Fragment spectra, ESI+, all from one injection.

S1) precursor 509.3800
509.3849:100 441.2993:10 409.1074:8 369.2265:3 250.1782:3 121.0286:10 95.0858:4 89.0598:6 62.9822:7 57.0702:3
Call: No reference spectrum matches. Formula: undetermined. By mass alone: 95.0858 C7H11+, 89.0598 C4H9O2+, 57.0702 C4H9+. Retention time: 471 s.

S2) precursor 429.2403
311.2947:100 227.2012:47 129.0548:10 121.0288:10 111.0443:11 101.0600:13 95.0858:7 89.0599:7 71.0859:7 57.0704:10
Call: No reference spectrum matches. Formula: undetermined. By mass alone: 95.0858 C7H11+, 89.0599 C4H9O2+, 71.0859 C5H11+, 57.0704 C4H9+. Retention time: 477 s.

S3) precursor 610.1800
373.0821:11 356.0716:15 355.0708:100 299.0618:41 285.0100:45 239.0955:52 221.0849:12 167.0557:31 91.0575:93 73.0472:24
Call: Likely siloxane background ion. Retention time: 480 s.

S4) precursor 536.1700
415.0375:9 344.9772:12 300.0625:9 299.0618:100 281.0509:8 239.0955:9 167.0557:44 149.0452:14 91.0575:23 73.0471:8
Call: Likely siloxane background ion. Retention time: 474 s.

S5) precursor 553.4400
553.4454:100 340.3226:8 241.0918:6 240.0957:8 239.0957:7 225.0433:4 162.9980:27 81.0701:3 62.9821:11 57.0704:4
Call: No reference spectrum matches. Formula: undetermined. By mass alone: 81.0701 C6H9+, 57.0704 C4H9+. Retention time: 478 s.

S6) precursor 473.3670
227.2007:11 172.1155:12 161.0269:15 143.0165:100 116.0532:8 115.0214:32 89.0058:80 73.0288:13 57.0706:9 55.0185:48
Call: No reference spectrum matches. Tentative formulas, best first: C27H53O4S+ 0.19. By mass alone: 73.0288 C3H5O2+, 57.0706 C4H9+, 55.0185 C3H3O+. Retention time: 483 s.

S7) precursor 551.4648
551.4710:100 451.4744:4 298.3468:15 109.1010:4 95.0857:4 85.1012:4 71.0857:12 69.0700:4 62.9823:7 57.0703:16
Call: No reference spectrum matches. Formula: undetermined. By mass alone: 95.0857 C7H11+, 85.1012 C6H13+, 71.0857 C5H11+, 69.0700 C5H9+, 57.0703 C4H9+. Retention time: 481 s.

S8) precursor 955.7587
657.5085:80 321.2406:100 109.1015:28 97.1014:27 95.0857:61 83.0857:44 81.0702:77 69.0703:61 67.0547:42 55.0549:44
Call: Ion formula probably C57H104NaO9+. Retention time: 477 s.

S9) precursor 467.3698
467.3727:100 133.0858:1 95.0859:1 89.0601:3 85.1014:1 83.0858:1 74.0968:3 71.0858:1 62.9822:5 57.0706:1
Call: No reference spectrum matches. Formula: undetermined. By mass alone: 89.0601 C4H9O2+, 85.1014 C6H13+, 83.0858 C6H11+, 74.0968 C4H12N+, 71.0858 C5H11+. Retention time: 469 s.

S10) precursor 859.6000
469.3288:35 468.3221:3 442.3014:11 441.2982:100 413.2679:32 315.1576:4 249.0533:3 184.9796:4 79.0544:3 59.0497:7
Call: Ion formula probably C52H84NaO8+. This ion alone may not settle the call. Retention time: 466 s.

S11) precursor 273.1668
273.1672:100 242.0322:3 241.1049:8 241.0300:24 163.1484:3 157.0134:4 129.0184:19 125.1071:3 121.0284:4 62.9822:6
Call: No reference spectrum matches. Formula: undetermined. By mass alone: 163.1484 C12H19+, 125.1071 C7H13N2+. Retention time: 479 s.

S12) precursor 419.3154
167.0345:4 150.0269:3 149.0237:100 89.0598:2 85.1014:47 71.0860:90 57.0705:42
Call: Ion C26H43O4+, likely [M+H]+ of C26H42O4; structure open. Likely class: Benzene and substituted derivatives. Retention time: 465 s.
Ranked candidates for C26H42O4 [M+H]+: Diisononyl phthalate, CC(C)CCCCCCOC(=O)c1ccccc1C(=O)OCCCCCCC(C)C, p=0.30; Bis(3,5,5-trimethylhexyl) phthalate, CC(CCOC(=O)c1ccccc1C(=O)OCCC(C)CC(C)(C)C)CC(C)(C)C, p=0.05; bis(2,4-dimethylheptyl) benzene-1,2-dicarboxylate, CCCC(C)CC(C)COC(=O)c1ccccc1C(=O)OCC(C)CC(C)CCC, p=0.03; something else, p=0.62

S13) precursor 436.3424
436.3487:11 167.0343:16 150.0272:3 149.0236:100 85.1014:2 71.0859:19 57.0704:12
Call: Ion C26H46NO4+, likely [M+NH4]+ of C26H42O4; structure open. Likely class: Benzene and substituted derivatives. Retention time: 468 s.
Ranked candidates for C26H42O4 [M+NH4]+: Dinonyl phthalate, CCCCCCCCCOC(=O)c1ccccc1C(=O)OCCCCCCCCC, p=0.11; Octyl decyl phthalate, CCCCCCCCCCOC(=O)c1ccccc1C(=O)OCCCCCCCC, p=0.05; 1-O-heptyl 2-O-undecyl benzene-1,2-dicarboxylate, CCCCCCCCCCCOC(=O)c1ccccc1C(=O)OCCCCCCC, p=0.04; bis(2-ethylheptyl) benzene-1,2-dicarboxylate, CCCCCC(CC)COC(=O)c1ccccc1C(=O)OCC(CC)CCCCC, p=0.03; something else, p=0.77

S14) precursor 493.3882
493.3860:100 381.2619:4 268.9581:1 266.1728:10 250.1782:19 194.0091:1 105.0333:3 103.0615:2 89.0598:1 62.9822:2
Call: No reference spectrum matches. Formula: undetermined. By mass alone: 89.0598 C4H9O2+. Retention time: 478 s.

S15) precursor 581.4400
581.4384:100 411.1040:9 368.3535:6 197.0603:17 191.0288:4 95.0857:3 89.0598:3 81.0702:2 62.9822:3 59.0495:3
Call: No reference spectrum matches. Formula: undetermined. By mass alone: 95.0857 C7H11+, 89.0598 C4H9O2+, 81.0702 C6H9+, 59.0495 C3H7O+. Retention time: 475 s.

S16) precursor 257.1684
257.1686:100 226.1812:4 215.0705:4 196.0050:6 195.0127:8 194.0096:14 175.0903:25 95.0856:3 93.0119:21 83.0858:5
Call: Ion formula probably C13H25N2OS+. Retention time: 469 s.
Ranked candidates for C13H24N2OS [M+H]+: cyclohexyl-(cyclohexylamino)carbamothioic S-acid, O=C(S)N(NC1CCCCC1)C1CCCCC1, p=0.07; ON(C(=S)NC1CCCCC1)C1CCCCC1, p=0.05; something else, p=0.88

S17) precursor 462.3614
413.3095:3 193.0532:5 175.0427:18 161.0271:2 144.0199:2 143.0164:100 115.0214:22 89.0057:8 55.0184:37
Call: Tentatively methyl 3-(3-octadecoxy-3-oxopropyl)sulfanylpropanoate, CCCCCCCCCCCCCCCCCCOC(=O)CCSCCC(=O)OC or a related isomer (C25H48O4S, [M+NH4]+). Likely class: Carboxylic acids and derivatives. Retention time: 476 s.
Ranked candidates for C25H48O4S [M+NH4]+: methyl 3-(3-octadecoxy-3-oxopropyl)sulfanylpropanoate, CCCCCCCCCCCCCCCCCCOC(=O)CCSCCC(=O)OC, p=0.41; something else, p=0.59

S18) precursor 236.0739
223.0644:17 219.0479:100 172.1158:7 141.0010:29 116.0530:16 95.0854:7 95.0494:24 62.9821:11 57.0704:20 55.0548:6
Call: [M+NH4]+ of C12H10O2S, probably Diphenylsulfone, O=S(=O)(c1ccccc1)c1ccccc1. Retention time: 468 s.
Ranked candidates for C12H10O2S [M+NH4]+: Diphenylsulfone, O=S(=O)(c1ccccc1)c1ccccc1, p=0.77; something else, p=0.23

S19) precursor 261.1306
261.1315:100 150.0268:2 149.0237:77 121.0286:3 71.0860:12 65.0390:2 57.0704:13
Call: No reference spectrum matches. Formula: undetermined. By mass alone: 71.0860 C5H11+, 57.0704 C4H9+. Retention time: 473 s.

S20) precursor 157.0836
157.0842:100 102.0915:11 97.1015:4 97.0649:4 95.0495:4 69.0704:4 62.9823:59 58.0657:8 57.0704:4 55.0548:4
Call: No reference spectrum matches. Formula: undetermined. By mass alone: 57.0704 C4H9+. Retention time: 476 s.

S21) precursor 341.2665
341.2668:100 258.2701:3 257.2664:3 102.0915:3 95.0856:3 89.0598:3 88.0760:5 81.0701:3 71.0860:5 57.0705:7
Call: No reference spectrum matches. Formula: undetermined. By mass alone: 95.0856 C7H11+, 89.0598 C4H9O2+, 88.0760 C4H10NO+, 71.0860 C5H11+, 57.0705 C4H9+. Retention time: 469 s.

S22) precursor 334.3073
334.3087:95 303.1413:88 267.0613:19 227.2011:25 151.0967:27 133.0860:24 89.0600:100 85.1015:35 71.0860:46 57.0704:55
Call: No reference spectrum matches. Formula: undetermined. By mass alone: 89.0600 C4H9O2+, 85.1015 C6H13+, 71.0860 C5H11+, 57.0704 C4H9+. Retention time: 468 s.

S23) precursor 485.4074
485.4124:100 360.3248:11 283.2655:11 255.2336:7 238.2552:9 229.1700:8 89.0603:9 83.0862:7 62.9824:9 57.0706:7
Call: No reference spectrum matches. Formula: undetermined. By mass alone: 89.0603 C4H9O2+, 83.0862 C6H11+, 57.0706 C4H9+. Retention time: 473 s.

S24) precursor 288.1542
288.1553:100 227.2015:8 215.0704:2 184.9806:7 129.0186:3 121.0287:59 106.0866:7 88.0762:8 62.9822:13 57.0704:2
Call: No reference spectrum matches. Formula: undetermined. By mass alone: 106.0866 C4H12NO2+, 88.0762 C4H10NO+. Retention time: 480 s.

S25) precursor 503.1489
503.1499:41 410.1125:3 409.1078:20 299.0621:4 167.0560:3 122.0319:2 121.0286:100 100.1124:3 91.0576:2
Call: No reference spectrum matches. Tentative formulas, best first: C24H27N2O8S+ 0.10. Retention time: 474 s.

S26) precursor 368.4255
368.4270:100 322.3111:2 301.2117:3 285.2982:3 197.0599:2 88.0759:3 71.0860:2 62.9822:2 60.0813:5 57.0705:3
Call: Ion formula probably C25H54N+. Retention time: 477 s.

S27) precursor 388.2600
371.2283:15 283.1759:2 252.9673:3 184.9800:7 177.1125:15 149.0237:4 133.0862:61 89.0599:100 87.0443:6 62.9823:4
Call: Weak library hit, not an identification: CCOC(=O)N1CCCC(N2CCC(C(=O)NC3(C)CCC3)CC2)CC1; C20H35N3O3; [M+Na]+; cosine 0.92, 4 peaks. Tentative formulas, best first: C20H39NO4P+ 0.16. By mass alone: 89.0599 C4H9O2+, 87.0443 C4H7O2+. Retention time: 475 s.

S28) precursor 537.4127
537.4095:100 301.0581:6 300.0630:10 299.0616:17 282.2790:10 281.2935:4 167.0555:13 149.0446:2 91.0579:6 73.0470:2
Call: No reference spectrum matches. Formula: undetermined. Retention time: 477 s.

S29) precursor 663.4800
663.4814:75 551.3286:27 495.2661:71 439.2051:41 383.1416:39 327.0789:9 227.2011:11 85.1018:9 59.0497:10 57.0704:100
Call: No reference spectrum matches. Formula: undetermined. By mass alone: 85.1018 C6H13+, 59.0497 C3H7O+, 57.0704 C4H9+. Retention time: 480 s.

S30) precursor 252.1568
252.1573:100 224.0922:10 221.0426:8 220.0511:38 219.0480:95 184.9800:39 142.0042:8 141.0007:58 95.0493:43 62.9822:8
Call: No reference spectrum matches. Formula: undetermined. Retention time: 485 s.

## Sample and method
MS platform: Q Exactive
Method: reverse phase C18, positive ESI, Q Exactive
Run type: blank
Study: ABX 3D Mouse Plates 1-16
Repository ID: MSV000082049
